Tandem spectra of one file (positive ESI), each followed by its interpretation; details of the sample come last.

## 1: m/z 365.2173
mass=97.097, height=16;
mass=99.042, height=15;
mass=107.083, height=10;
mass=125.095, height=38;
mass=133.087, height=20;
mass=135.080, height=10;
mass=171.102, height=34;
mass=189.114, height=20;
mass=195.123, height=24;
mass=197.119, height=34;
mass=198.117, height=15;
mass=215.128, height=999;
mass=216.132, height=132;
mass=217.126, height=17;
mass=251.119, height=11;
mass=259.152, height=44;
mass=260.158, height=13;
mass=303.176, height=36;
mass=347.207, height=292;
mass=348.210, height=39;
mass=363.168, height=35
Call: Composition C17H33O8+; not identified further. This ion alone may not settle the call. It comes off at 205 s.

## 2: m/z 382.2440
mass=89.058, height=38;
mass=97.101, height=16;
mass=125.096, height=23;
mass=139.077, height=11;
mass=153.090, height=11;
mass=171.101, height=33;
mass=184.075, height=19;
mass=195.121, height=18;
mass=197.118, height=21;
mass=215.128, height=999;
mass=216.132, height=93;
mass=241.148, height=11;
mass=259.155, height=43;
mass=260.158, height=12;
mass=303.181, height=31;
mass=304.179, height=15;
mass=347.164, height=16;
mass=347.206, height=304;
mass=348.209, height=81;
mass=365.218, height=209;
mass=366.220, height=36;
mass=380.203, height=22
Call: Ion C17H36NO8+, likely [M+NH4]+ of C17H32O8; structure open. Much of the strong signal is not assigned to this ion. It comes off at 205 s.

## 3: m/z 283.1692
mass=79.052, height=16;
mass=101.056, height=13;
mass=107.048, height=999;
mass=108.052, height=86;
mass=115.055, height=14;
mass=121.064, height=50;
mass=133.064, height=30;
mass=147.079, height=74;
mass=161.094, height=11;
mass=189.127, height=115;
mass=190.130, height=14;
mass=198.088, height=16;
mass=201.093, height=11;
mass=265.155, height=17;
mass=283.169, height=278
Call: Tentative composition C19H23O2+. A better scan would help confirm this. It comes off at 207 s.

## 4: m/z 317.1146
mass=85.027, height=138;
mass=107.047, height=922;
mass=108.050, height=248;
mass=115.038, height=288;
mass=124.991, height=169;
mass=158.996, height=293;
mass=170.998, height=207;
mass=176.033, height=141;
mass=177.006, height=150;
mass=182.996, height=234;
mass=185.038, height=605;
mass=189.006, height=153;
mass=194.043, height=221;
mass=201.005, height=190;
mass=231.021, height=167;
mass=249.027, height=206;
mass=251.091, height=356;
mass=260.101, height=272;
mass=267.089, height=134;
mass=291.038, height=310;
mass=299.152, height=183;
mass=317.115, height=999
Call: Tentative composition C19H18NaO3+. This ion alone may not settle the call. Much of the strong signal is not assigned to this ion. It comes off at 207 s.

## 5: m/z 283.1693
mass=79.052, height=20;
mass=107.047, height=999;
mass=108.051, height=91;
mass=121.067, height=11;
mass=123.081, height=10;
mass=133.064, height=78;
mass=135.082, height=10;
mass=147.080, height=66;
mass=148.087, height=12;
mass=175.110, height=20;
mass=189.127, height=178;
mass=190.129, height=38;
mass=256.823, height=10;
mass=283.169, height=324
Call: Composition C19H23O2+; not identified further. A better scan would help confirm this. Much of the strong signal is not assigned to this ion. It comes off at 207 s.

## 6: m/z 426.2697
mass=80.053, height=24;
mass=89.058, height=30;
mass=97.101, height=17;
mass=102.066, height=17;
mass=124.082, height=15;
mass=125.096, height=19;
mass=133.084, height=72;
mass=146.095, height=15;
mass=177.115, height=39;
mass=197.116, height=34;
mass=215.128, height=999 [C11H19O4+];
mass=216.132, height=116;
mass=217.129, height=17;
mass=239.150, height=15;
mass=259.153, height=71;
mass=303.181, height=51;
mass=347.202, height=22;
mass=391.234, height=378;
mass=392.234, height=61;
mass=409.244, height=212;
mass=410.249, height=39;
mass=426.269, height=80 [C19H40NO9+ precursor]
Call: Ion C19H40NO9+, likely [M+NH4]+ of C19H36O9; structure open. A better scan would help confirm this. Estimated probability 0.83. It comes off at 209 s.
Chance of each structure for C19H36O9 [M+NH4]+: 0.16 O=C(O)CCCCCCCC(=O)OCCOCCOCCOCCOCCO (in silico) | 0.84 something else

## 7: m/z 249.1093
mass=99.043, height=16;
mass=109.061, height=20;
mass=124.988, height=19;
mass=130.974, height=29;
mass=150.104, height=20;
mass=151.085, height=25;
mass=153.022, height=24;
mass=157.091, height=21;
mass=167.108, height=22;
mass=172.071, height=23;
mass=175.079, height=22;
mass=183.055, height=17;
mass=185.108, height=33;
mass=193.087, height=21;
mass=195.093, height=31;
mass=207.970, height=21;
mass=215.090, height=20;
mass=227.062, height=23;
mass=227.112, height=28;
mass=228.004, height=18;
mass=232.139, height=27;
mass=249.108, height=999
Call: Tentative composition C12H18NaO4+. A better scan would help confirm this. It comes off at 210 s.

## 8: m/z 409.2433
mass=89.058, height=31;
mass=107.082, height=15;
mass=125.094, height=33;
mass=133.085, height=48 [C6H13O3+];
mass=135.082, height=16;
mass=151.111, height=15;
mass=171.102, height=25;
mass=197.119, height=29;
mass=205.119, height=14;
mass=215.128, height=999 [C11H19O4+];
mass=216.131, height=73;
mass=239.146, height=23;
mass=251.126, height=78;
mass=259.155, height=64;
mass=293.135, height=13;
mass=303.182, height=68;
mass=347.210, height=34;
mass=391.234, height=278;
mass=392.236, height=45;
mass=393.235, height=14;
mass=407.203, height=253;
mass=409.244, height=74 [C19H37O9+ precursor]
Call: Tentatively C#CCOCCOCCOCCOCCOCCOCCOCCOCCO or a related isomer (C19H36O9, [M+H]+). A better scan would help confirm this. Estimated probability 0.51. It comes off at 210 s.
Chance of each structure for C19H36O9 [M+H]+: 0.35 C#CCOCCOCCOCCOCCOCCOCCOCCOCCO | 0.05 CC(C)=CC(=O)OCCOCCOCCOCCOCCOCCOCCO | 0.60 something else

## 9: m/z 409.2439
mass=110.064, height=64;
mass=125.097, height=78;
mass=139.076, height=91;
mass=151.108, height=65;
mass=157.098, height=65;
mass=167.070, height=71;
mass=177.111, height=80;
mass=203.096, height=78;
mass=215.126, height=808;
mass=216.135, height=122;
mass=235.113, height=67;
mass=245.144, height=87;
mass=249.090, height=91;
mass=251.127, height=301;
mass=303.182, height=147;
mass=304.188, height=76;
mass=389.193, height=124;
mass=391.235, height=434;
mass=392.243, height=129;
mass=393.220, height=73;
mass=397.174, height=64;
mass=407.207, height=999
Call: Tentative composition C19H37O9+. A better scan would help confirm this. It comes off at 211 s.

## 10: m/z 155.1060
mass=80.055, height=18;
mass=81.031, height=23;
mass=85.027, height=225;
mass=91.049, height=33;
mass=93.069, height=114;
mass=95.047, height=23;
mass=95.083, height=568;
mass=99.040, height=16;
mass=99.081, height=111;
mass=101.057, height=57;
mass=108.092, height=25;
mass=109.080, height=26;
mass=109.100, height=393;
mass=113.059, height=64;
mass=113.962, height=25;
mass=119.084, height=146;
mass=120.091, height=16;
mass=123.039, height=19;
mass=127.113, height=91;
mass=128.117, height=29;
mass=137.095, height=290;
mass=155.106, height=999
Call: Tentative composition C9H15O2+. A better scan would help confirm this. It comes off at 212 s.

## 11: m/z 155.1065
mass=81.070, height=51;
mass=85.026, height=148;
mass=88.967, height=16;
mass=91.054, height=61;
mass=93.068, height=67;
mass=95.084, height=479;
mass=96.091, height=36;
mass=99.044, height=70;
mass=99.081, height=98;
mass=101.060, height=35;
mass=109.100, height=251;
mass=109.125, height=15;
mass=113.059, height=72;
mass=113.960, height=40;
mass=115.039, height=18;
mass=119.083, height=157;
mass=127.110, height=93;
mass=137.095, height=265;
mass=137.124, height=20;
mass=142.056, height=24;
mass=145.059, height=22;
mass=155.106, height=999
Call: Composition C9H15O2+; not identified further. A better scan would help confirm this. It comes off at 213 s.

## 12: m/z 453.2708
mass=89.058, height=63;
mass=97.098, height=21;
mass=133.085, height=93 [C6H13O3+];
mass=144.074, height=23;
mass=166.088, height=22;
mass=177.111, height=44 [C8H17O4+];
mass=197.116, height=45 [C11H17O3+];
mass=215.093, height=22;
mass=215.127, height=999 [C11H19O4+];
mass=216.132, height=122;
mass=217.133, height=25;
mass=241.142, height=15;
mass=259.153, height=88 [C13H23O5+];
mass=260.147, height=13;
mass=303.177, height=71;
mass=304.186, height=15;
mass=347.201, height=39;
mass=391.237, height=23;
mass=435.259, height=271;
mass=436.263, height=50;
mass=451.236, height=67;
mass=451.268, height=84
Call: Ion C21H41O10+, likely [M+H]+ of C21H40O10; structure open. A better scan would help confirm this. Estimated probability 0.73. It comes off at 214 s.
Chance of each structure for C21H40O10 [M+H]+: 0.15 O=C(O)CCCCCCCC(=O)OCCOCCOCCOCCOCCOCCO (in silico) | 0.85 something else

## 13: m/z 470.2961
mass=80.053, height=48;
mass=89.058, height=342;
mass=102.067, height=69;
mass=124.079, height=132;
mass=133.085, height=282 [C6H13O3+];
mass=144.077, height=81;
mass=155.097, height=76;
mass=166.089, height=59;
mass=177.111, height=161 [C8H17O4+];
mass=199.125, height=77;
mass=215.128, height=999 [C11H19O4+];
mass=216.133, height=109;
mass=221.140, height=98;
mass=259.159, height=49;
mass=303.178, height=74;
mass=347.207, height=38;
mass=435.257, height=452 [C21H39O9+ (loss of H2O + NH3)];
mass=436.267, height=113;
mass=453.268, height=282 [C21H41O10+ (loss of NH3)];
mass=454.268, height=52;
mass=467.258, height=119;
mass=470.294, height=313 [C21H44NO10+ precursor]
Call: Ion C21H44NO10+, likely [M+NH4]+ of C21H40O10; structure open. Estimated probability 0.90. It comes off at 215 s.
Chance of each structure for C21H40O10 [M+NH4]+: 0.17 O=C(O)CCCCCCCC(=O)OCCOCCOCCOCCOCCOCCO (in silico) | 0.83 something else

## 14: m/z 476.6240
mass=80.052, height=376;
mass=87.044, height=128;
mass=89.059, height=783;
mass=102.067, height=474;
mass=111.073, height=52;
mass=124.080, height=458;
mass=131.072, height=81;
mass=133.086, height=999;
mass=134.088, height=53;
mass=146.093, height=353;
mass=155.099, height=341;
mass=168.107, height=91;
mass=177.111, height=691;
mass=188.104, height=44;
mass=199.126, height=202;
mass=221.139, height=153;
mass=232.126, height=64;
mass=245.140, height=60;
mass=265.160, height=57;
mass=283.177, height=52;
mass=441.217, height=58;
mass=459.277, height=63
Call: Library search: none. No confident formula. Low-mass fragments fit 133.086 C6H13O3+, 87.044 C4H7O2+. Commonly read as 133.086 (polyethylene glycol unit), though other structures fit. It comes off at 216 s.

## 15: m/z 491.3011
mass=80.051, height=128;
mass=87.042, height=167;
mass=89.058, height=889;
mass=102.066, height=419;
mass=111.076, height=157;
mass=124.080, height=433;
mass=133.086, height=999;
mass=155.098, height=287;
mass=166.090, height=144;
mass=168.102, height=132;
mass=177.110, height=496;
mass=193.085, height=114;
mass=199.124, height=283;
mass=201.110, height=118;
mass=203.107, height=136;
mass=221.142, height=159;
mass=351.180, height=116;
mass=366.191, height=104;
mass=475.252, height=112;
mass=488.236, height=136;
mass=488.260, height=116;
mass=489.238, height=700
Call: Tentative composition C28H43O7+. A better scan would help confirm this. Much of the strong signal is not assigned to this ion. It comes off at 219 s.

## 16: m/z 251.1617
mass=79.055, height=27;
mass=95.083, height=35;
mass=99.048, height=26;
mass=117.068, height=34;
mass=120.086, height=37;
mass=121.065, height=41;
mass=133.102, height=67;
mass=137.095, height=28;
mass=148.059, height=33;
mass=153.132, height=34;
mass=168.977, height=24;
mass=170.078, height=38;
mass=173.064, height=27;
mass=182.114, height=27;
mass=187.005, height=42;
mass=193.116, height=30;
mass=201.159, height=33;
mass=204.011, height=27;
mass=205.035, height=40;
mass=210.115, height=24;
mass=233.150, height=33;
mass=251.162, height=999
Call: Tentative composition C13H24NaO3+. A better scan would help confirm this. It comes off at 221 s.

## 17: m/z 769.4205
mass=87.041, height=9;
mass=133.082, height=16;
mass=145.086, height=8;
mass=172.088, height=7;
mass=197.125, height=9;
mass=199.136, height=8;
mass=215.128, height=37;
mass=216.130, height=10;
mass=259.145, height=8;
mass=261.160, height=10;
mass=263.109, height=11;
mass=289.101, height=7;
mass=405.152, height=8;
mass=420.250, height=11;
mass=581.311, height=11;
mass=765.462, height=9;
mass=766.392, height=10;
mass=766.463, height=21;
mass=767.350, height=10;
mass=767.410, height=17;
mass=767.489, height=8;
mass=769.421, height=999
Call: Tentative composition C34H66NaO17+. This ion alone may not settle the call. It comes off at 222 s.

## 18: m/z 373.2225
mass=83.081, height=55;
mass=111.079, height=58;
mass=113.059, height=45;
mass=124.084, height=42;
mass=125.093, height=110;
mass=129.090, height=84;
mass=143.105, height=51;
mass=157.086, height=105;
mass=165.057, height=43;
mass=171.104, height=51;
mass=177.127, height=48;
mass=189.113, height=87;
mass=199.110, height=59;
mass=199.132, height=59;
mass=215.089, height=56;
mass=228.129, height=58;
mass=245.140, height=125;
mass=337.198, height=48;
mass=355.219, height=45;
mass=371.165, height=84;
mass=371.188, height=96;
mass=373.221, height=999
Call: Tentative composition C19H33O7+. A better scan would help confirm this. It comes off at 227 s.

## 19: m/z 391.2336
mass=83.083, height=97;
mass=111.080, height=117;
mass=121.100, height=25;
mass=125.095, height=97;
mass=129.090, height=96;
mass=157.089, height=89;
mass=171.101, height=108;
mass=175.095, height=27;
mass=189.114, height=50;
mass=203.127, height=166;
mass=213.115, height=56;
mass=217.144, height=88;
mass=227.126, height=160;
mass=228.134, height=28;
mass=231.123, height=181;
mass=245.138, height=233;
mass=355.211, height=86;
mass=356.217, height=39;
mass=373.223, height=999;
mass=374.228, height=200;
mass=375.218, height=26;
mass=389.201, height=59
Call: Composition C19H35O8+; not identified further. It comes off at 227 s.

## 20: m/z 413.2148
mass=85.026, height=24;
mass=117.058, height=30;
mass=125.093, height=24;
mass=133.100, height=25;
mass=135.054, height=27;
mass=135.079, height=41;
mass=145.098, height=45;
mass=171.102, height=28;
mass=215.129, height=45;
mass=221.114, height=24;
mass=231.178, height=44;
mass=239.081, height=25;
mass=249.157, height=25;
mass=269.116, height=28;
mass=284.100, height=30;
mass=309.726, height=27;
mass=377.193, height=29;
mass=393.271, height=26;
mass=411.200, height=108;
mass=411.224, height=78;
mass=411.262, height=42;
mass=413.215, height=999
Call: Tentative composition C19H34NaO8+. This ion alone may not settle the call. It comes off at 227 s.

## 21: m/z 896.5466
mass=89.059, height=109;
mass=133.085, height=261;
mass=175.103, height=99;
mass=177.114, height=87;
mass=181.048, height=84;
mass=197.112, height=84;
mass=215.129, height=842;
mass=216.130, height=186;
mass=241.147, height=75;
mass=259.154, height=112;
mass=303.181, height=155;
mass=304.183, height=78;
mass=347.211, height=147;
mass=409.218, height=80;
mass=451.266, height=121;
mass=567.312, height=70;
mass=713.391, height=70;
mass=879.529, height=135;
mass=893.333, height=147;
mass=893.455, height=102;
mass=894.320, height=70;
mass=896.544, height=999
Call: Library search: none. No confident formula. Low-mass fragments fit 89.059 C4H9O2+. It comes off at 229 s.

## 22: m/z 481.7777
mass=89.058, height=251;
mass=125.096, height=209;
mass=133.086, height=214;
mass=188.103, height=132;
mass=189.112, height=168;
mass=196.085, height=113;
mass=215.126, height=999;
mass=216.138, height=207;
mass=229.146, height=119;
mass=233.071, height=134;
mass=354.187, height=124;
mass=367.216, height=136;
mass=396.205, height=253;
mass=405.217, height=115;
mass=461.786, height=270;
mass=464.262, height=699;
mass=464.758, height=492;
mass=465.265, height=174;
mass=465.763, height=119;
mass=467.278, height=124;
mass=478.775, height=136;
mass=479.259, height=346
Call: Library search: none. No confident formula. Low-mass fragments fit 133.086 C6H13O3+, 125.096 C8H13O+. Commonly read as 133.086 (polyethylene glycol unit), though other structures fit. It comes off at 229 s.
